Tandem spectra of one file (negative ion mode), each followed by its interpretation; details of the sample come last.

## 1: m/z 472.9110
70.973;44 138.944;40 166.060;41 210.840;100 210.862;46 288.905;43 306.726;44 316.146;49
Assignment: Reads as inorganic or metal-containing ion. (p = 0.65) The spectrum may be mixed. tR 9.9 min. Energy setting: 30.

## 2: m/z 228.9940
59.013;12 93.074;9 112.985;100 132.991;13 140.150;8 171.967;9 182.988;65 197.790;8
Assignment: Ion formula C4H3F6O4-; adduct and structure open. Class: Organooxygen compounds. A better scan would help confirm this. (p = 0.96). tR 9.9 min. Energy setting: 30.
Peak formulas, by exact mass: 59.013 C2H3O2-; 112.985 C2F3O2-; 132.991 C2HF4O2- (loss of C2H2F2O2); 182.988 C3HF6O2- (loss of CH2O2)

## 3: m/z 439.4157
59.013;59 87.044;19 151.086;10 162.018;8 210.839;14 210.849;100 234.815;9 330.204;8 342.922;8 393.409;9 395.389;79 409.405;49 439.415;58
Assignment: Best ion formula, uncertain: C28H55O3-. The call may need more than this one scan. tR 9.9 min. Energy setting: 30.

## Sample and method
MS platform: Thermo Q Exactive HF-X Orbitrap
Method: reversed phase C30, polarity switching
Run type: pooled QC
This injection: sample source: Plasma VLDL Fraction; chromatography: Reversed phase; Thermo Accucore C30 (150 x 2.1 mm, 2.6 µm); material: Blood (plasma); sec fraction: QC Pool
Dataset: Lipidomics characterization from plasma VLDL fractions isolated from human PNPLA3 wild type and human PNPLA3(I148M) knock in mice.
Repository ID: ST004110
